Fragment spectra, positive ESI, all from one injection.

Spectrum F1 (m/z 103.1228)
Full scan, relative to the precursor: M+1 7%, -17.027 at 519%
(69.070, 9); (77.038, 3); (86.096, 100) [C5H12N+ (NH3 lost)];
(89.074, 2); (100.040, 3)
Result: Ion C5H15N2+, likely [M+H]+ of C5H14N2; structure open. RT 946 s. Collision energy 50.
Ranked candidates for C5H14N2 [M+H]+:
- Cadaverine, NCCCCCN, p=0.15
- Dimethylaminopropylamine, CN(C)CCCN, p=0.06
- N'-methyl-N'-propan-2-ylmethanediamine, CC(C)N(C)CN, p=0.05
- N-Isopropylethylenediamine, CC(C)NCCN, p=0.04
- 2-methylbutane-1,1-diamine, CCC(C)C(N)N, p=0.03
- other, p=0.67

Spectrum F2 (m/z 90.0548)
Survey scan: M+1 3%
(44.049, 100) [C2H6N+ (CH2O2 lost)]; (72.081, 2); (90.055, 4) [C3H8NO2+ (precursor)]
Result: Tentatively Alanine, CC(N)C(=O)O (C3H7NO2, [M+H]+). RT 949 s. Collision energy 50.
Ranked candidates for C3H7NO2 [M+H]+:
- Alanine, CC(N)C(=O)O, p=0.51
- Sarcosine, CNCC(=O)O, p=0.13
- other, p=0.36

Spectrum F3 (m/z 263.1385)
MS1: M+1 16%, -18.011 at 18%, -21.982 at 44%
(70.065, 100) [C4H8N+]; (84.081, 5) [C5H10N+]; (86.096, 5) [C5H12N+];
(201.119, 3)
Result: Ion C14H19N2O3+, likely [M+H]+ of C14H18N2O3; structure open. RT 948 s. Collision energy 50.

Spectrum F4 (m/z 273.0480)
(60.044, 100) [C2H6NO+]; (70.065, 43) [C4H8N+]; (84.081, 51) [C5H10N+];
(116.034, 35) [C4H6NO3+]; (164.995, 24) [C4H6O5P+]; (188.906, 26);
(260.094, 31); (271.117, 27)
Result: Ion C6H14N2O8P+, likely [M+H]+ of C6H13N2O8P; structure open. A better scan would help confirm this. RT 947 s. Collision energy 50.
Ranked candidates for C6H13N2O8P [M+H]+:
- NC(CO)C(=O)NC(COP(=O)(O)O)C(=O)O (in silico), p=0.12
- NC(COP(=O)(O)O)C(=O)NC(CO)C(=O)O (in silico), p=0.06
- other, p=0.82

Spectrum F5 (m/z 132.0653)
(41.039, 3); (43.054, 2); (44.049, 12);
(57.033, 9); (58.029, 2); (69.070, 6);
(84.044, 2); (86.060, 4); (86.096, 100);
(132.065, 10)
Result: Composition C5H10NO3+; not identified further. Much of the strong signal is not assigned to this ion. The spectrum may be mixed. RT 947 s. Collision energy 50.

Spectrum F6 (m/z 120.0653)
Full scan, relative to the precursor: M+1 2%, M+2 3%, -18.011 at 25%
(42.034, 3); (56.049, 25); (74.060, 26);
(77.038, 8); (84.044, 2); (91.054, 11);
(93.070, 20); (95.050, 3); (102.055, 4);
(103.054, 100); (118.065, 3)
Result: Composition C4H10NO3+; not identified further. RT 948 s. Collision energy 50.

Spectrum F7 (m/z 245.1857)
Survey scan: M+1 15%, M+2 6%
(58.945, 3); (69.070, 7) [C5H9+]; (70.065, 23) [C4H8N+];
(84.081, 13) [C5H10N+]; (86.096, 100) [C5H12N+]; (120.080, 6) [C8H10N+];
(146.829, 4)
Result: Tentatively H-Leu-Ile-OH, CCC(C)C(NC(=O)C(N)CC(C)C)C(=O)O or a related isomer (C12H24N2O3, [M+H]+). RT 947 s. Collision energy 50.

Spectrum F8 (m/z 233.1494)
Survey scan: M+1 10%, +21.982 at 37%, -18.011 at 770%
(56.049, 28) [C3H6N+]; (73.930, 14); (74.060, 100) [C3H8NO+];
(86.096, 58) [C5H12N+]; (132.102, 15) [C6H14NO2+]; (152.152, 15)
Result: Ion C10H21N2O4+, likely [M+H]+ of C10H20N2O4; structure open. RT 948 s. Collision energy 50.
Ranked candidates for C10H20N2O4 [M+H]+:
- Threonylleucine, CC(C)CC(NC(=O)C(N)C(C)O)C(=O)O, p=0.30
- Thr-Ile, CCC(C)C(NC(=O)C(N)C(C)O)C(=O)O, p=0.10
- other, p=0.60

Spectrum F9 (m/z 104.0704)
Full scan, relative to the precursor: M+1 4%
(56.049, 100) [C3H6N+ (CH4O2 lost)]; (57.033, 7) [C3H5O+ (CH5NO lost)]; (58.065, 11) [C3H8N+ (CH2O2 lost)];
(61.011, 56); (74.060, 5) [C3H8NO+ (CH2O lost)]; (87.044, 4);
(87.100, 7); (104.071, 6) [C4H10NO2+ (precursor)]
Result: Ion C4H10NO2+, likely [M+H]+ of C4H9NO2; structure open. RT 948 s. Collision energy 50.
Ranked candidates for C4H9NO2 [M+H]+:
- (3-aminooxetan-3-yl)methanol, NC1(CO)COC1, p=0.11
- other, p=0.89

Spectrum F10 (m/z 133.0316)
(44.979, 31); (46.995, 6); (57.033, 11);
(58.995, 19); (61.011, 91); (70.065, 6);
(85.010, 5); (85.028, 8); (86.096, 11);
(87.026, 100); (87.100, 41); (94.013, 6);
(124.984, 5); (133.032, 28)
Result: Losses from the precursor: CH2O2 to 87.026. Small ions: 85.028 C4H5O2+, 57.033 C3H5O+. Formula: undetermined. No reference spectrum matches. The spectrum may be mixed. RT 950 s. Collision energy 50.

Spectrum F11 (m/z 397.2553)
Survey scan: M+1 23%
(84.081, 84) [C5H10N+]; (110.071, 100) [C5H8N3+]; (110.080, 14);
(129.102, 27) [C6H13N2O+]; (156.062, 16); (156.077, 77) [C6H10N3O2+]
Result: Tentatively CC(C)CC(NC(=O)C(N)CCCCN)C(=O)NC(Cc1cnc[nH]1)C(=O)O or a related isomer (C18H32N6O4, [M+H]+). Class: Polypeptides. RT 949 s. Collision energy 50.
Ranked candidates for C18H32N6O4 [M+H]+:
- CC(C)CC(NC(=O)C(N)CCCCN)C(=O)NC(Cc1cnc[nH]1)C(=O)O, p=0.08
- CCC(C)C(NC(=O)C(N)CCCCN)C(=O)NC(Cc1cnc[nH]1)C(=O)O, p=0.08
- other, p=0.84

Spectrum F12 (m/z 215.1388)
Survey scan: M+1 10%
(70.065, 100) [C4H8N+]; (72.081, 2); (215.139, 2) [C10H19N2O3+ (precursor)]
Result: [M+H]+ of C10H18N2O3; probably H-Pro-Val-OH, CC(C)C(NC(=O)C1CCCN1)C(=O)O or a near isomer. RT 950 s. Collision energy 50.
Ranked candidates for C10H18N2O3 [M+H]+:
- H-Pro-Val-OH, CC(C)C(NC(=O)C1CCCN1)C(=O)O, p=0.78
- other, p=0.22

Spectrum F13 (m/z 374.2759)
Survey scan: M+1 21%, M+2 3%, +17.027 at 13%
(56.050, 3); (72.081, 9) [C4H10N+]; (84.081, 100) [C5H10N+];
(101.107, 4); (129.102, 40) [C6H13N2O+]; (130.086, 9) [C6H12NO2+];
(138.128, 3); (147.113, 13) [C6H15N2O2+]; (183.148, 5) [C10H19N2O+];
(228.171, 2); (246.181, 3)
Result: Tentatively lysylvalyllysine, CC(C)C(NC(=O)C(N)CCCCN)C(=O)NC(CCCCN)C(=O)O or a related isomer (C17H35N5O4, [M+H]+). Class: Polypeptides. RT 948 s. Collision energy 50.
Ranked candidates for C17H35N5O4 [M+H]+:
- lysylvalyllysine, CC(C)C(NC(=O)C(N)CCCCN)C(=O)NC(CCCCN)C(=O)O, p=0.52
- other, p=0.48

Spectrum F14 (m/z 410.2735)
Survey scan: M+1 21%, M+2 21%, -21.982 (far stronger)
(70.065, 36) [C4H8N+]; (72.083, 29); (110.071, 43) [C5H8N3+];
(151.084, 33) [C6H12N2NaO+]; (251.277, 27); (297.189, 100) [C12H26N4NaO3+];
(356.058, 33); (410.274, 66) [C18H37N5NaO4+ (precursor)]
Result: Ion C18H37N5NaO4+, likely [M+Na]+ of C18H37N5O4; structure open. A better scan would help confirm this. RT 947 s. Collision energy 50.
Ranked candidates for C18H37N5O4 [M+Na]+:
- Lys-Lys-Ile, CCC(C)C(NC(=O)C(CCCCN)NC(=O)C(N)CCCCN)C(=O)O, p=0.11
- Lys-Lys-Leu, CC(C)CC(NC(=O)C(CCCCN)NC(=O)C(N)CCCCN)C(=O)O, p=0.04
- other, p=0.85

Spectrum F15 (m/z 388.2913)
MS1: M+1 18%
(84.081, 100) [C5H10N+]; (101.107, 3); (129.102, 18) [C6H13N2O+];
(147.113, 2); (243.170, 2); (260.197, 5) [C12H26N3O3+]
Result: Ion C18H38N5O4+, likely [M+H]+ of C18H37N5O4; structure open. RT 948 s. Collision energy 50.
Ranked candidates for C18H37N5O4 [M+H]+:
- lysylleucyllysine, CC(C)CC(NC(=O)C(N)CCCCN)C(=O)NC(CCCCN)C(=O)O, p=0.13
- leucyllysyllysine, CC(C)CC(N)C(=O)NC(CCCCN)C(=O)NC(CCCCN)C(=O)O, p=0.04
- lysylisoleucyllysine, CCC(C)C(NC(=O)C(N)CCCCN)C(=O)NC(CCCCN)C(=O)O, p=0.04
- other, p=0.79

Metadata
Organism: Escherichia coli
MS platform: Thermo Orbitrap Exploris 240
Run details: strain: clinical isolate; time: 4 h; material: culture supernatant; treatment: untreated growth control
Dataset: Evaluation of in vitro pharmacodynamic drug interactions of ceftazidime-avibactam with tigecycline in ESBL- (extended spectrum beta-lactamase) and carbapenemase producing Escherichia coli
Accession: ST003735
